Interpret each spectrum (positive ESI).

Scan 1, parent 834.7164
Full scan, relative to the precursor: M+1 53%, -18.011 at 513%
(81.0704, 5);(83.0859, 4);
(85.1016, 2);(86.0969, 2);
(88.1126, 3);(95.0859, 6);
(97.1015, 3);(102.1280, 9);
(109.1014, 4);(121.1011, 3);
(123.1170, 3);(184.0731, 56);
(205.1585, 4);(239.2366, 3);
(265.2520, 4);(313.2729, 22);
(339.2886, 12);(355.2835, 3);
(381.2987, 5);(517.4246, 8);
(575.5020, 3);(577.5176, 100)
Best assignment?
By mass alone: 102.1280 C6H16N+, 95.0859 C7H11+, 81.0704 C6H9+. Formula: undetermined. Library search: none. tR 14.8 min. Collision energy 25.

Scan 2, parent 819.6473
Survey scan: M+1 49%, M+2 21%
(81.0703, 1) C6H9+;(91.0690, 3);
(95.0860, 2) C7H11+;(109.1015, 1) C8H13+;
(123.1168, 1) C9H15+;(184.0727, 1) C9H12O4+•;
(204.9007, 1);(337.2727, 1) C19H38NaO3+;
(517.4234, 2) C31H58NaO4+;(519.4402, 2);
(539.4061, 6) C33H56NaO4+;(541.4227, 3) C33H58NaO4+;
(543.4391, 1) C33H60NaO4+;(565.4224, 2) C35H58NaO4+;
(573.4879, 1);(593.4553, 1);
(595.4686, 2) C37H64NaO4+;(597.4841, 1) C37H66NaO4+;
(599.5016, 1) C37H68NaO4+;(619.4689, 3) C39H64NaO4+;
(621.4846, 1) C39H66NaO4+;(819.6451, 100) precursor
Which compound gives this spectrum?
Tentative composition C51H88NaO6+. tR 14.8 min. Collision energy 25.

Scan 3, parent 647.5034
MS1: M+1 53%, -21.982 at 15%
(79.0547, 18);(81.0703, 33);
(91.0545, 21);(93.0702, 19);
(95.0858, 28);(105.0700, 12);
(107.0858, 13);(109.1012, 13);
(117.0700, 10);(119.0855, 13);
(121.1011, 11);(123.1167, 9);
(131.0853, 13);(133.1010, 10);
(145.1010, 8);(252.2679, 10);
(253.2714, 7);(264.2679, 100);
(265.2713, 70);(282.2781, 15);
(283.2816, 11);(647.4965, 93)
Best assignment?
By mass alone: 145.1010 C11H13+, 133.1010 C10H13+, 131.0853 C10H11+, 123.1167 C9H15+, 121.1011 C9H13+, 119.0855 C9H11+, 117.0700 C9H9+, 109.1012 C8H13+, 107.0858 C8H11+, 105.0700 C8H9+, 95.0858 C7H11+, 93.0702 C7H9+, 91.0545 C7H7+, 81.0703 C6H9+, 79.0547 C6H7+. Formula: undetermined. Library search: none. tR 14.9 min. Collision energy 25.

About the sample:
Acquired on: Thermo Q Exactive Plus Orbitrap
Study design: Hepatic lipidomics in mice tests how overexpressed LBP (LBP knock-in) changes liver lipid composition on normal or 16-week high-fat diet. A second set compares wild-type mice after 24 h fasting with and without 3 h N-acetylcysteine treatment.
Method: positive mode, reversed phase C18
Run type: pooled QC
This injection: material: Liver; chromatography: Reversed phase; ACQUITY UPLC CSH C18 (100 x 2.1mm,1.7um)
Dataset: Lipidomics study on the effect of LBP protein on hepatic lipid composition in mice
